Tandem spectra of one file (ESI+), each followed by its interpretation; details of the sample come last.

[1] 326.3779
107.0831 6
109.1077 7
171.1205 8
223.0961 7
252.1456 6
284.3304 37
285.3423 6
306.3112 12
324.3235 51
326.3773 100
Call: Tentative composition C22H48N+. Observed at 8.3 min.

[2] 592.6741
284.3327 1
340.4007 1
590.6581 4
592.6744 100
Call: Ion formula C41H86N+; adduct and structure open. Observed at 8.3 min.

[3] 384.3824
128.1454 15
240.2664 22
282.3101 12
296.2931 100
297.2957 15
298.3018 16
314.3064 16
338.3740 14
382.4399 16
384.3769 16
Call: Ion formula C24H50NO2+; adduct and structure open. This scan alone may not settle the call. Observed at 9.0 min.

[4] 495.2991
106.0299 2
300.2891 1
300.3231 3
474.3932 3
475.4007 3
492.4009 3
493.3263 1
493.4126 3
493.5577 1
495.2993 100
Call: Tentative composition C29H45NaO3P+. This ion alone may not settle the call. Observed at 8.4 min.

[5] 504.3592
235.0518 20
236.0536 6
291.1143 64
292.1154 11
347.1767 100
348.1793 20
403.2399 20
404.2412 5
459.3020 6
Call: Tentatively bis(2,4-ditert-butylphenyl) ethyl phosphite, CCOP(Oc1ccc(C(C)(C)C)cc1C(C)(C)C)Oc1ccc(C(C)(C)C)cc1C(C)(C)C (C30H47O3P, [M+NH4]+). This scan alone may not settle the call. (p = 0.58). Observed at 8.5 min.
Candidates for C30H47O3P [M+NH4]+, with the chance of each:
  bis(2,4-ditert-butylphenyl) ethyl phosphite, CCOP(Oc1ccc(C(C)(C)C)cc1C(C)(C)C)Oc1ccc(C(C)(C)C)cc1C(C)(C)C: 0.58
  none of these: 0.42
Peak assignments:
  m/z 235.0518 C12H12O3P+
  m/z 291.1143 C16H20O3P+
  m/z 347.1767 C20H28O3P+
  m/z 403.2399 C24H36O3P+
  m/z 459.3020 C28H44O3P+ (loss of C2H7N)

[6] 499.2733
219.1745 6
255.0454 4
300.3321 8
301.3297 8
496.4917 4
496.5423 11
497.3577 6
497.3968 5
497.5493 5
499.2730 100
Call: Not annotated. Observed at 8.8 min.

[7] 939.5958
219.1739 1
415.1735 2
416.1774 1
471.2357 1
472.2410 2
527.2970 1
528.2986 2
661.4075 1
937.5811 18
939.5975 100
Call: Tentative composition C56H84NaO10+. This ion alone may not settle the call. Observed at 8.7 min.

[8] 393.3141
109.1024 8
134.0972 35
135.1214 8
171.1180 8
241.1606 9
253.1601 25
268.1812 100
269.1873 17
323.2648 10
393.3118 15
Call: Tentative composition C28H41O+. Observed at 9.0 min.

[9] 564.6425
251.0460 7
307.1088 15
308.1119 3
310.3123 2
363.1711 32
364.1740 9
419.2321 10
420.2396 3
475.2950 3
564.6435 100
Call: Tentative composition C39H82N+. This scan alone may not settle the call. Observed at 8.9 min.

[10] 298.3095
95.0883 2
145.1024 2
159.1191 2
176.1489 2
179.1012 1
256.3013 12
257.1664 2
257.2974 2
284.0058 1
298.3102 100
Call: Ion formula C19H40NO+; adduct and structure open. Observed at 8.2 min.

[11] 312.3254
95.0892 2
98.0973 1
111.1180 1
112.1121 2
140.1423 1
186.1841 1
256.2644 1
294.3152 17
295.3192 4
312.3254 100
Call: C20H42NO+; most likely C20H41NO as [M+H]+. No structure assigned. (p = 0.88). Observed at 8.9 min.
Peak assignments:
  m/z 98.0973 C6H12N+
  m/z 111.1180 C8H15+
  m/z 112.1121 C7H14N+
  m/z 256.2644 C16H34NO+ (loss of C4H8)
  m/z 294.3152 C20H40N+ (loss of H2O)
  m/z 312.3254 precursor

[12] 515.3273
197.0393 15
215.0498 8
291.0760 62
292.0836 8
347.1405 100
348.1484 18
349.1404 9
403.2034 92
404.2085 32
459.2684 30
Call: C31H48O4P+; most likely C31H47O4P as [M+H]+. No structure assigned. (p = 0.86). Observed at 8.2 min.
Candidates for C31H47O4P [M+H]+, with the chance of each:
  CC(=O)CP(=O)(Oc1ccc(C(C)(C)C)cc1C(C)(C)C)Oc1ccc(C(C)(C)C)cc1C(C)(C)C (in silico): 0.06
  CC(C)(C)c1cc2c(c(C(C)(C)C)c1)OP(=O)(O)Oc1c(cc(C(C)(C)C)cc1C(C)(C)C)CCC2: 0.06
  none of these: 0.88
Peak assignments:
  m/z 347.1405 C19H24O4P+
  m/z 348.1484 C19H25O4P+•
  m/z 403.2034 C23H32O4P+
  m/z 459.2684 C27H40O4P+ (loss of C4H8)

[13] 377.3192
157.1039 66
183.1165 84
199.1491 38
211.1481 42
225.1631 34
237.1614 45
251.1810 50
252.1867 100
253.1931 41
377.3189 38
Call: Tentative composition C28H41+. (p = 0.73). Observed at 9.0 min.
Candidates, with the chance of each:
  CC(C)C(C)C=CC(C)C1CC=C2C3=C(CCC21C)C1(C)CCC(O)CC1=CC3 as [M+H-H2O]+: 0.08
  CC(C)C(C)C=CC(C)C1CCC2C3=CC=C4C=CCCC4(C)C3=CCC21C as [M+H]+: 0.07
  none of these: 0.85
Peak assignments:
  m/z 183.1165 C14H15+
  m/z 199.1491 C15H19+
  m/z 211.1481 C16H19+
  m/z 225.1631 C17H21+
  m/z 251.1810 C19H23+
  m/z 252.1867 C19H24+•
  m/z 377.3189 precursor

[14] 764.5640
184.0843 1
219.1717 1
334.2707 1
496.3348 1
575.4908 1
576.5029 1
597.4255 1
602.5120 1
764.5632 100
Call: Tentative composition C42H79NNaO9+. Likely class: Sphingolipids. (p = 0.70). Observed at 9.0 min.
Peak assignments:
  m/z 219.1717 C13H24NaO+
  m/z 334.2707 C19H37NNaO2+
  m/z 575.4908 C33H67O7+
  m/z 576.5029 C36H66NO4+
  m/z 602.5120 C36H69NNaO4+
  m/z 764.5632 precursor

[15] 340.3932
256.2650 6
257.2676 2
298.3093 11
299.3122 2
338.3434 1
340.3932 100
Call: Tentative composition C23H50N+. May be an in-source fragment. Observed at 8.3 min.

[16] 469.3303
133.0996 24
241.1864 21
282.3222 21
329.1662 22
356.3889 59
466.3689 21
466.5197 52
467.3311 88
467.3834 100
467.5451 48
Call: Tentative composition C30H45O4+. This scan alone may not settle the call. Much of the strong signal is not assigned to this ion. Observed at 9.0 min.

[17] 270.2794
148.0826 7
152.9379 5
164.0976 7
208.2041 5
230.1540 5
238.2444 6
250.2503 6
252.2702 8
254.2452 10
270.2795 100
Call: Ion formula C17H36NO+; adduct and structure open. This scan alone may not settle the call. Observed at 8.2 min.

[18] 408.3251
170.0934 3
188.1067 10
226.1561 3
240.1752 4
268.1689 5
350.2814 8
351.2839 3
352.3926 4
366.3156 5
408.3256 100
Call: Losses from the precursor: C2H2O to 366.3156. Tentative formulas, best first: C21H47NO4P+ 0.11. Observed at 8.9 min.

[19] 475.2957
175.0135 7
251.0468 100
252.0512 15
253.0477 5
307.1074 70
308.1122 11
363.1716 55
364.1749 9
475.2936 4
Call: C28H44O4P+; most likely C28H43O4P as [M+H]+. No structure assigned. This scan alone may not settle the call. (p = 0.73). Observed at 9.0 min.
Candidates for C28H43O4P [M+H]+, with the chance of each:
  CC(C)(C)CC(C)(C)c1ccc(OP(=O)(O)Oc2ccc(C(C)(C)CC(C)(C)C)cc2)cc1: 0.22
  bis(4-tert-butylphenyl) 2-ethylhexyl phosphate, CCCCC(CC)COP(=O)(Oc1ccc(C(C)(C)C)cc1)Oc1ccc(C(C)(C)C)cc1: 0.08
  bis(2,4-ditert-butylphenyl) hydrogen phosphate, CC(C)(C)c1ccc(OP(=O)(O)Oc2ccc(C(C)(C)C)cc2C(C)(C)C)c(C(C)(C)C)c1: 0.07
  bis(4-octylphenyl) hydrogen phosphate, CCCCCCCCc1ccc(OP(=O)(O)Oc2ccc(CCCCCCCC)cc2)cc1: 0.05
  none of these: 0.58
Peak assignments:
  m/z 251.0468 C12H12O4P+
  m/z 363.1716 C20H28O4P+
  m/z 475.2936 precursor

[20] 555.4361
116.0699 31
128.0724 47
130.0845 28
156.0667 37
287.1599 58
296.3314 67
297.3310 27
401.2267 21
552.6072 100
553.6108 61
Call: By mass alone: 156.0667 C7H10NO3+. Observed at 8.8 min.

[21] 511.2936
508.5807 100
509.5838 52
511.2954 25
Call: Ion formula C29H45NaO4P+; adduct and structure open. This ion alone may not settle the call. Much of the strong signal is not assigned to this ion. Observed at 8.5 min.

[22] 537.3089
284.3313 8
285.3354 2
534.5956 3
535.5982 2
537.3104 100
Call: Tentative composition C31H47NaO4P+. This ion alone may not settle the call. Observed at 8.2 min.

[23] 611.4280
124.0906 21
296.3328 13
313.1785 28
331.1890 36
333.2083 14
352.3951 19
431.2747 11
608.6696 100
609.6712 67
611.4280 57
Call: Tentative composition C36H60NaO6+. This scan alone may not settle the call. Much of the strong signal is not assigned to this ion. Observed at 8.6 min.

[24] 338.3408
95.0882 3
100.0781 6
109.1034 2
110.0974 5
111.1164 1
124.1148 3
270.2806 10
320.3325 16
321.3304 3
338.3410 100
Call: Ion formula C22H44NO+; adduct and structure open. This scan alone may not settle the call. (p = 0.92). Observed at 9.0 min.
Peak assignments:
  m/z 110.0974 C7H12N+
  m/z 111.1164 C8H15+
  m/z 270.2806 C17H36NO+ (loss of C5H8)
  m/z 320.3325 C22H42N+ (loss of H2O)
  m/z 338.3410 precursor

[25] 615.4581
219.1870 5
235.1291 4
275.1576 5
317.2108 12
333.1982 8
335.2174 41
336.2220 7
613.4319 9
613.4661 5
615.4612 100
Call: Tentative composition C36H64NaO6+. Observed at 8.3 min.

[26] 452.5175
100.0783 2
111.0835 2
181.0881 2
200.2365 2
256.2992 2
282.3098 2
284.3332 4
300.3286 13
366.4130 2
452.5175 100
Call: Tentative composition C31H66N+. This scan alone may not settle the call. Observed at 8.8 min.

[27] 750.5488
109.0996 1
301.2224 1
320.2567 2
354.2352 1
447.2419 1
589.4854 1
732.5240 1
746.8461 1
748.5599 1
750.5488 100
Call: A weak lead: HexCer 35:2;O3, C41H77NO9, [M+Na]+. Observed at 8.8 min.

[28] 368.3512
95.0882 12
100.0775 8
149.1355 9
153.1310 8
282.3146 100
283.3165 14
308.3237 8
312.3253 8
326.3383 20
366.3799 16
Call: Tentative composition C23H46NO2+. (p = 0.88). Observed at 9.0 min.
Peak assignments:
  m/z 282.3146 C19H40N+ (loss of C4H6O2)
  m/z 312.3253 C20H42NO+ (loss of C3H4O)

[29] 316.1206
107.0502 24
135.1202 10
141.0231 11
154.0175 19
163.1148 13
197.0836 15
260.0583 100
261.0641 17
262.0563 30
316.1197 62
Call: Losses from the precursor: C4H8 to 260.0583. By mass alone: 107.0502 C7H7O+. Observed at 8.2 min.

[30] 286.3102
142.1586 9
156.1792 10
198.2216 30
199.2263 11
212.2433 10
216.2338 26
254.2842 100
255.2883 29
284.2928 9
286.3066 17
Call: C18H40NO+; most likely C18H39NO as [M+H]+. No structure assigned. This scan alone may not settle the call. (p = 0.91). Observed at 9.1 min.
Peak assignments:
  m/z 142.1586 C9H20N+
  m/z 198.2216 C13H28N+ (loss of C5H12O)
  m/z 216.2338 C13H30NO+ (loss of C5H10)
  m/z 254.2842 C17H36N+ (loss of CH4O)

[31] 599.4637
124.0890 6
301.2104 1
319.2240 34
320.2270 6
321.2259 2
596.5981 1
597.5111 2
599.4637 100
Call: C36H64NaO5+; most likely C36H64O5 as [M+Na]+. No structure assigned. (p = 0.72). Observed at 8.8 min.
Peak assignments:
  m/z 319.2240 C18H32NaO3+
  m/z 599.4637 precursor

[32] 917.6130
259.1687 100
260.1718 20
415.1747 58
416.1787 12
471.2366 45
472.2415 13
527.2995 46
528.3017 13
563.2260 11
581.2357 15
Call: [M+H]+ of C56H84O10, probably CC(C)(C)c1cc(CCC(=O)OCC(CO)(COC(=O)CCc2cc(C(C)(C)C)c(O)c(C(C)(C)C)c2)COC(=O)CCc2cc(C(C)(C)C)c(O)c(C(C)(C)C)c2)cc(C(C)(C)C)c1O. (p = 0.73). Observed at 8.7 min.
Candidates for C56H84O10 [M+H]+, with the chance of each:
  CC(C)(C)c1cc(CCC(=O)OCC(CO)(COC(=O)CCc2cc(C(C)(C)C)c(O)c(C(C)(C)C)c2)COC(=O)CCc2cc(C(C)(C)C)c(O)c(C(C)(C)C)c2)cc(C(C)(C)C)c1O: 0.73
  none of these: 0.27
Peak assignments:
  m/z 259.1687 C17H23O2+
  m/z 415.1747 C23H27O7+
  m/z 527.2995 C31H43O7+
  m/z 563.2260 C32H35O9+

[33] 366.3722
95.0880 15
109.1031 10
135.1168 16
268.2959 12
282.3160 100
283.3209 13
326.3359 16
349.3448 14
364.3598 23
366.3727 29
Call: Tentative composition C24H48NO+. (p = 0.90). Observed at 8.9 min.
Peak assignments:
  m/z 135.1168 C10H15+
  m/z 282.3160 C19H40N+ (loss of C5H8O)
  m/z 366.3727 precursor

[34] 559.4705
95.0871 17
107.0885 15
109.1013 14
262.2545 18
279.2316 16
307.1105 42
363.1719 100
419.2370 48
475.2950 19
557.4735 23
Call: Tentative composition C36H63O4+. This scan alone may not settle the call. Much of the strong signal is not assigned to this ion. Observed at 8.8 min.

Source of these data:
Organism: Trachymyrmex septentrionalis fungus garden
Mass spectrometer: maXis
Study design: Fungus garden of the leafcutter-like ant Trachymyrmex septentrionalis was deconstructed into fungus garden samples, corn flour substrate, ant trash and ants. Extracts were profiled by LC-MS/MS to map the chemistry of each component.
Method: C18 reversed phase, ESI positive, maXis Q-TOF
Extract: dichloromethane:methanol 2:1
Material: fungus garden
Study: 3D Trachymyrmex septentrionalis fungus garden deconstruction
Keywords: Trachymyrmex septentrionalis, Fungus garden
Accession: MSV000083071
